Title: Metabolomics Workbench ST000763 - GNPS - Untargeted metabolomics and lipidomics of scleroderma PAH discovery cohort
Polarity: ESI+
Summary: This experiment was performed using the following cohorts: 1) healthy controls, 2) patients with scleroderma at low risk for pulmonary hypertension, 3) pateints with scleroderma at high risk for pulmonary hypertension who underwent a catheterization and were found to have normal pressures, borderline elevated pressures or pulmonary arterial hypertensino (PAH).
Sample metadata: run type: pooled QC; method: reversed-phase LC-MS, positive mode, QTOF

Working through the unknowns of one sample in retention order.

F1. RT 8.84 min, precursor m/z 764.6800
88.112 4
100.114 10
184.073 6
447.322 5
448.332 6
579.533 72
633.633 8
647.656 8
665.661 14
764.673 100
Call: Fragments with one fitting formula: 88.112 C5H14N+. No formula scored well. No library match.

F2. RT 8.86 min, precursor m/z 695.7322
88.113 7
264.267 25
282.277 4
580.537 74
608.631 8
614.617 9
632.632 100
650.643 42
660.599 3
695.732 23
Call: Reads as inorganic or metal-containing ion.

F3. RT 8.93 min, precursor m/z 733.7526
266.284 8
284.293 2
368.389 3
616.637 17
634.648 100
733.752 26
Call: Candidate ion formulas, none certain: C48H97N2O2+ 0.80. Under C48H97N2O2+: fragment formulas: 634.648 C42H84NO2+, 616.637 C42H82NO+, 266.284 C18H36N+. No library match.

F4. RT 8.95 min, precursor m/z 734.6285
184.072 8 C9H12O4+•
435.346 9 C27H47O4+
437.362 8 C27H49O4+
439.381 8 C27H51O4+
461.363 9 C29H49O4+
575.503 9 C37H67O4+
617.640 8
634.646 8 C42H84NO2+ (loss of C3O4)
635.654 46
734.627 100 C45H84NO6+ precursor
Call: Ion formula C45H84NO6+; adduct and structure open. Likely class: Glycerolipids.

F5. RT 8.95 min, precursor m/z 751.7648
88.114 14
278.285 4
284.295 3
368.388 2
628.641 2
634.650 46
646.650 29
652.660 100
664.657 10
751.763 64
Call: Candidate ion formulas, none certain: C48H99N2O3+ 0.15. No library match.

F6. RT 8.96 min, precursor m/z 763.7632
278.284 16 C19H36N+
296.295 3
628.638 9
646.648 100 C43H84NO2+
664.660 33 C43H86NO3+ (loss of C6H13N)
763.764 27 C49H99N2O3+ precursor
Call: Likely formula C49H95NO3 ([M+NH4]+, ion C49H99N2O3+).

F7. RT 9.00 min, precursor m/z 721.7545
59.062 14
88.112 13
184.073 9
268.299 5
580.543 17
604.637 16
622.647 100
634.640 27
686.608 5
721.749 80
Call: Fragments with one fitting formula: 88.112 C5H14N+. Candidate ion formulas, none certain: C47H97N2O2+ 0.36. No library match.

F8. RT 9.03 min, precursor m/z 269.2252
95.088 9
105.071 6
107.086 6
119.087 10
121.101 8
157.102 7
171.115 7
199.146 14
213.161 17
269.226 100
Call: Ion formula probably C20H29+.
